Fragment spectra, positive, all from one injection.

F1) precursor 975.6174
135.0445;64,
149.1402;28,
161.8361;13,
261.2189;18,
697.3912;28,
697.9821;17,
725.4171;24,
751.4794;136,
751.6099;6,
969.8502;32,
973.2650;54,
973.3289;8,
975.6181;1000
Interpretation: [M+NH4]+ of C53H83NO14; probably 001, RAD, COC1CC2CCC(C)C(O)(O2)C(=O)C(=O)N2CCCCC2C(=O)OC(C(C)CC2CCC(OCCO)C(OC)C2)CC(=O)C(C)C=C(C)C(O)C(OC)C(=O)C(C)CC(C)C=CC=CC=C1C or a near isomer. This scan alone may not settle the call. (p = 0.71). Eluted at 409 s.
Possible structures for C53H83NO14 [M+NH4]+ (probability): 31% 001, RAD, COC1CC2CCC(C)C(O)(O2)C(=O)C(=O)N2CCCCC2C(=O)OC(C(C)CC2CCC(OCCO)C(OC)C2)CC(=O)C(C)C=C(C)C(O)C(OC)C(=O)C(C)CC(C)C=CC=CC=C1C | 69% other
Peak formulas, by exact mass: 135.0445 C8H7O2+ | 261.2189 C18H29O+ | 725.4171 C37H61N2O12+ | 975.6181 precursor

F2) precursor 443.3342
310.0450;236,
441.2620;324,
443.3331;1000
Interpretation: Tentative composition C23H48NaO6+. This scan alone may not settle the call. Eluted at 409 s.

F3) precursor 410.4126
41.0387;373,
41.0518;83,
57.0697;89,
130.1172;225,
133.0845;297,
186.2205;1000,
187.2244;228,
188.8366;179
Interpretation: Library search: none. Formula: undetermined. Small ions: 57.0697 C4H9+, 41.0387 C3H5+. Eluted at 414 s.

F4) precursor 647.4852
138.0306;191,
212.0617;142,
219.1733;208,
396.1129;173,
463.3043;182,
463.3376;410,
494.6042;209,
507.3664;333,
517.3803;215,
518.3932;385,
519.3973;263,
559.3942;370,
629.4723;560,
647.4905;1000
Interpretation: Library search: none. Candidate ion formulas, none certain: C34H67N2O9+ (score 0.53, explains 75%). If right, neutral C34H66N2O9, [M+H]+. Assuming C34H67N2O9+: fragments: 629.4723 C34H65N2O8+, 559.3942 C29H55N2O8+, 519.3973 C27H55N2O7+, 517.3803 C27H53N2O7+, 507.3664 C25H51N2O8+, 463.3376 C23H47N2O7+, 219.1733 C15H23O+. Precursor loses H2O to 629.4723. Eluted at 416 s.

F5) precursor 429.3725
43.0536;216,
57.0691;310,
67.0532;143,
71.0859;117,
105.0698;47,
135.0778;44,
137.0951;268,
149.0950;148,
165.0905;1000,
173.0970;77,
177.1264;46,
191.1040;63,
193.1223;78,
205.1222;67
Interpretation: Ion C29H49O2+, likely [M+H]+ of C29H48O2; structure open. (p = 0.72). Eluted at 417 s.
Possible structures for C29H48O2 [M+H]+ (probability): 30% Cc1c(C)c2c(c(C)c1O)CCC(C)(C=CCC(C)CCCC(C)CCCC(C)C)O2 | 4% Cc1c(C)c2c(c(C)c1O)CCC(C)(CCCC(C)CCCC(C)CCC1CC1C)O2 | 66% other
Peak formulas, by exact mass: 43.0536 C3H7+ | 57.0691 C4H9+ | 67.0532 C5H7+ | 71.0859 C5H11+ | 105.0698 C8H9+ | 137.0951 C9H13O+ | 149.0950 C10H13O+ | 165.0905 C10H13O2+ | 173.0970 C12H13O+ | 177.1264 C12H17O+ | 193.1223 C12H17O2+ | 205.1222 C13H17O2+

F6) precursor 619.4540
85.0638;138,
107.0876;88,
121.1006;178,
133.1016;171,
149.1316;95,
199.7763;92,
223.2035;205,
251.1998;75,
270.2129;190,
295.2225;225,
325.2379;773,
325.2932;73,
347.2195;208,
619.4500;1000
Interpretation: Tentative composition C35H64NaO7+. (p = 0.51). Eluted at 418 s.
Possible structures for C35H64O7 [M+Na]+ (probability): 23% CCCCCCCCCCCCC(O)C1CCC(C(O)CCCCC(O)CCCCCC2CC(CC(C)=O)C(=O)O2)O1 | 6% CCCCCCCCCCCCCCC(O)C1CCC(C(O)CCC(O)CCCCCC2CC(CC(C)=O)C(=O)O2)O1 | 4% CCCCCCCCCCCCC(O)C1CCC(C(O)CCC(O)CCCCCCCC2CC(CC(C)=O)C(=O)O2)O1 | 3% Isoannoreticuin, CCCCCCCCCCCCC(O)C1CCC(C(O)CCCCCC(O)CCCCC2CC(CC(C)=O)C(=O)O2)O1 | 64% other
Peak formulas, by exact mass: 85.0638 C5H9O+ | 121.1006 C9H13+ | 133.1016 C10H13+ | 149.1316 C11H17+ | 251.1998 C16H27O2+ | 295.2225 C16H32NaO3+ | 325.2379 C19H33O4+ | 347.2195 C19H32NaO4+ | 619.4500 precursor

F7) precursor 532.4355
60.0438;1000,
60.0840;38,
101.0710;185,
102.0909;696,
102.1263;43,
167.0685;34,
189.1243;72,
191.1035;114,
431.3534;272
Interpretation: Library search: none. Formula: undetermined. Small ions: 101.0710 C4H9N2O+, 60.0438 C2H6NO+. Eluted at 421 s.

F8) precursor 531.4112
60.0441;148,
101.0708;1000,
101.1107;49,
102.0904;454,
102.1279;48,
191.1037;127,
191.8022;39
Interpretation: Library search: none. Formula: undetermined. Small ions: 101.0708 C4H9N2O+, 60.0441 C2H6NO+. Eluted at 422 s.

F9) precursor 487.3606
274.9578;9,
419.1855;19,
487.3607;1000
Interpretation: Tentative composition C25H52NaO7+. This scan alone may not settle the call. Eluted at 423 s.

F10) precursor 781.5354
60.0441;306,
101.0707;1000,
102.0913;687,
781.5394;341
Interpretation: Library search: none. Formula: undetermined. Small ions: 101.0707 C4H9N2O+, 60.0441 C2H6NO+. Eluted at 430 s.

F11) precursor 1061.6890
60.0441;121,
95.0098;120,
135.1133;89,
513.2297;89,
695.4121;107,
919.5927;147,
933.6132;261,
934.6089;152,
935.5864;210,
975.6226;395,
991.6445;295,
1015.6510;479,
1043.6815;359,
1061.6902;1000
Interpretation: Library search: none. Formula: undetermined. Precursor loses H2O to 1043.6815, C2H6O to 1015.6510. Small ions: 60.0441 C2H6NO+. Eluted at 435 s.

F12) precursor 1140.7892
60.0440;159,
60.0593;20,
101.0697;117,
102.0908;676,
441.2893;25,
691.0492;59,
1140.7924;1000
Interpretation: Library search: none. Formula: undetermined. Small ions: 101.0697 C4H9N2O+, 60.0440 C2H6NO+. Eluted at 436 s.

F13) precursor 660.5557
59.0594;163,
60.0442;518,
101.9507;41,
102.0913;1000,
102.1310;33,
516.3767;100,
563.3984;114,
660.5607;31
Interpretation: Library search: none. Formula: undetermined. Small ions: 60.0442 C2H6NO+, 59.0594 C2H7N2+. Eluted at 437 s.

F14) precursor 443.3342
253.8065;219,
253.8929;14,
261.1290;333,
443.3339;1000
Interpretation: Tentative composition C23H48NaO6+. Class: Organooxygen compounds. (p = 0.73). Eluted at 441 s.
Possible structures for C23H48O6 [M+Na]+ (probability): 28% 2-[2-[2-[2-(2-tridecoxyethoxy)ethoxy]ethoxy]ethoxy]ethanol, CCCCCCCCCCCCCOCCOCCOCCOCCOCCO | 3% CC(C)CCCCCCCCCCOCCOCCOCCOCCOCCO | 69% other
Peak formulas, by exact mass: 261.1290 C10H22NaO6+ | 443.3339 precursor

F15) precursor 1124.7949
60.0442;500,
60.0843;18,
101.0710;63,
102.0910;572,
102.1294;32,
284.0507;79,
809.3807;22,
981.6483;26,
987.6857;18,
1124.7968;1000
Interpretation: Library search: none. Formula: undetermined. Small ions: 101.0710 C4H9N2O+, 60.0442 C2H6NO+. Eluted at 444 s.

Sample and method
Organism or sample type: Thapsia garganica
Preparation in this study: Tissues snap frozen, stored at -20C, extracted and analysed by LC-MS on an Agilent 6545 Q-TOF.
Dataset: Thapsia Chemical Defense
MassIVE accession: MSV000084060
